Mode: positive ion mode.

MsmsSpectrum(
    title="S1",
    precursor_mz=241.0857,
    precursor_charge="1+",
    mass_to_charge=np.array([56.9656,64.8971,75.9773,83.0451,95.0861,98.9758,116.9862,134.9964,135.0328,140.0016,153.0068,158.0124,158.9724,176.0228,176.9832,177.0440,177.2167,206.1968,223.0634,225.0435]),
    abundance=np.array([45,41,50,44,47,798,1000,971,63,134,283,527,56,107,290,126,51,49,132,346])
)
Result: Reads as calcium adduct ion (CaC9H17N2O3+). (p = 0.76). It comes off at 1.3 min.

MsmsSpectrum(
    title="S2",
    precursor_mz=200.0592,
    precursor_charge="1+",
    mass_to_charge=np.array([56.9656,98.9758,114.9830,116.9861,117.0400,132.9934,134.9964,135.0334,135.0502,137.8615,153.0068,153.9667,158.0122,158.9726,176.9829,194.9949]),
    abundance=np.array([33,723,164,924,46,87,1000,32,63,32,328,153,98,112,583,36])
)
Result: Reads as calcium adduct ion (CaC8H13N2Na+). (p = 0.68). It comes off at 1.4 min.

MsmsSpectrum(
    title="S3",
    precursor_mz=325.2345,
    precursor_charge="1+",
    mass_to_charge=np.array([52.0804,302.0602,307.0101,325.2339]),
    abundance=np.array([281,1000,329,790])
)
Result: Best ion formula, uncertain: C17H34NaO4+. Another ion of the same compound would help confirm this. Much of the strong signal is not assigned to this ion. It comes off at 1.5 min.

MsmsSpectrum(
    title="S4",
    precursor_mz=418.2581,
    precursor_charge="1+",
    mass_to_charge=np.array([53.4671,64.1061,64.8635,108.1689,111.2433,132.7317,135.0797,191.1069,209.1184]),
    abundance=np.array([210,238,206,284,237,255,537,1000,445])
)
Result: C24H36NO5+; most likely C24H32O5 as [M+NH4]+. No structure assigned. It comes off at 1.3 min.

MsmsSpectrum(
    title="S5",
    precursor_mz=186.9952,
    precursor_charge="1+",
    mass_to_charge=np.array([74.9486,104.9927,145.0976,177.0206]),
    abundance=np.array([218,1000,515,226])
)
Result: Best ion formula, uncertain: C10H4O2P+. May be an in-source fragment. Much of the strong signal is not assigned to this ion. It comes off at 1.4 min.

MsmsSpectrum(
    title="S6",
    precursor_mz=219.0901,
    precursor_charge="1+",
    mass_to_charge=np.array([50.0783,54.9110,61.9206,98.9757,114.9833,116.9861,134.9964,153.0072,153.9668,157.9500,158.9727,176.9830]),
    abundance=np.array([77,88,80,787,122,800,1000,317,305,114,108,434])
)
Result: Reads as calcium adduct ion (CaC8H19O4+). (p = 0.91). It comes off at 1.3 min.

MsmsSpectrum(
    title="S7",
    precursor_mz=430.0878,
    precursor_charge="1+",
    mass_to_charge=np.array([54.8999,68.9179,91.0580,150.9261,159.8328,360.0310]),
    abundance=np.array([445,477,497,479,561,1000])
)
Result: Likely inorganic or metal-containing ion. (p = 0.65). It comes off at 1.4 min.

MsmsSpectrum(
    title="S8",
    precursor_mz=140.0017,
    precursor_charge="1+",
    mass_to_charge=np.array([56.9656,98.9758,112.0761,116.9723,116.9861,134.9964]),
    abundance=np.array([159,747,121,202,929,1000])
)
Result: Likely inorganic or metal-containing ion. (p = 0.80). It comes off at 1.4 min.

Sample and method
Sample origin: Homo sapiens
Mass spectrometer: Thermo Scientific Q Exactive Orbitrap
Study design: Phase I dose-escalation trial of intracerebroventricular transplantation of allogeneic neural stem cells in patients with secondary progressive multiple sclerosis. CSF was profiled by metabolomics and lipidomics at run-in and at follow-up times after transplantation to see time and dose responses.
Sample: material: cerebrospinal fluid; clinical group: secondary progressive multiple sclerosis; time: run-in end (before transplantation); treatment: intracerebroventricular transplantation of allogeneic neural stem cells; method: lipidomics positive mode
Study: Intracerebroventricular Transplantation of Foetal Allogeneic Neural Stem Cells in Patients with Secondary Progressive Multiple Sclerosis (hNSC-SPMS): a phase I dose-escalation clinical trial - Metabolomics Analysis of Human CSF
